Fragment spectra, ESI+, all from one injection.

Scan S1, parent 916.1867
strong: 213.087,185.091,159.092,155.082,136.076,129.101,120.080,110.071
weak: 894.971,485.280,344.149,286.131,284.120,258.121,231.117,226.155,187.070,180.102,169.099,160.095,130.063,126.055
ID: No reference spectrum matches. No confident formula. It comes off at 7.0 min.

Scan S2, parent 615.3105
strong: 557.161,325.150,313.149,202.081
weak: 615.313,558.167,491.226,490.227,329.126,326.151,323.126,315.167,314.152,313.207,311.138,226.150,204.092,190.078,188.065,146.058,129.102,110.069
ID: Ion formula probably C33H44N4NaO6+. It comes off at 7.1 min.
Peaks: 110.069 = C3H9N3Na+ | 146.058 = C7H9NNaO+ | 190.078 = C4H13N3NaO4+ | 202.081 = C7H12N3O4+ | 490.227 = C26H33N3NaO5+ (C7H11NO lost) | 615.313 = C33H44N4NaO6+ precursor
Structure candidates for C33H44N4O6 [M+Na]+, most likely first: Urobilinogen, CCC1=C(C)C(Cc2[nH]c(Cc3[nH]c(CC4NC(=O)C(C)=C4CC)c(C)c3CCC(=O)O)c(CCC(=O)O)c2C)NC1=O, p=47% | something else, p=53%

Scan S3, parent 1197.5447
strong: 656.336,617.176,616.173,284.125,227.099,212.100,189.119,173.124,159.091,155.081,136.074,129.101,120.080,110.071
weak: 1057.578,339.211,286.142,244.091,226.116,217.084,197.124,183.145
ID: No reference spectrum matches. No confident formula. Low-mass fragments fit 159.091 C10H11N2+. Possible markers: 159.091 (tryptophan immonium). It comes off at 7.1 min.

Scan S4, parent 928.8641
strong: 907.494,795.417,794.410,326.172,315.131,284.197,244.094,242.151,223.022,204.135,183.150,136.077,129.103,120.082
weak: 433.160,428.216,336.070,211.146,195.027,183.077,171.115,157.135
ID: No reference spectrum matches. No confident formula. Low-mass fragments fit 136.077 C8H10NO+. Possible markers: 136.077 (tyrosine immonium). It comes off at 7.2 min.

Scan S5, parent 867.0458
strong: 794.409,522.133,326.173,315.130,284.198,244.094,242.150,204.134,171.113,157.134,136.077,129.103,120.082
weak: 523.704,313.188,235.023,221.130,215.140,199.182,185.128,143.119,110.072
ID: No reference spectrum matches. No confident formula. Low-mass fragments fit 136.077 C8H10NO+. Possible markers: 136.077 (tyrosine immonium). It comes off at 7.2 min.

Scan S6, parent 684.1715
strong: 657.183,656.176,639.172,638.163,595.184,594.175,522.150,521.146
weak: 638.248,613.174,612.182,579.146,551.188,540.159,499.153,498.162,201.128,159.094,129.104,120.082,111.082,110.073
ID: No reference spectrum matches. No confident formula. Precursor loses CO to 656.176, CH2O2 to 638.163. It comes off at 7.3 min.

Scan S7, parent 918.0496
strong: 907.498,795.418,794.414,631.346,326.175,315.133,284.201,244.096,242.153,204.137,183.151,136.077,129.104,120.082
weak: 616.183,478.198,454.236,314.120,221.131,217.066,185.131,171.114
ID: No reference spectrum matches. No confident formula. It comes off at 7.4 min.

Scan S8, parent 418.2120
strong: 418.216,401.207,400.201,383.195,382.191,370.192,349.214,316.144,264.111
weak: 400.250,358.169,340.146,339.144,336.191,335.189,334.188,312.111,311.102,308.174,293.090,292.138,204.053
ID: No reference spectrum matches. No confident formula. Precursor loses H2O to 400.201, 2 H2O to 382.191. It comes off at 7.4 min.

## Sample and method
Species: Homo sapiens
MS platform: maXis
Study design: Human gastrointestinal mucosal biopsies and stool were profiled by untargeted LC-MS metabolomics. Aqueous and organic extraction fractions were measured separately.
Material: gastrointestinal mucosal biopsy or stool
Method: aqueous extract, maXis
Data set: Human dataset
Keywords: Human, Gastrointestinal tract
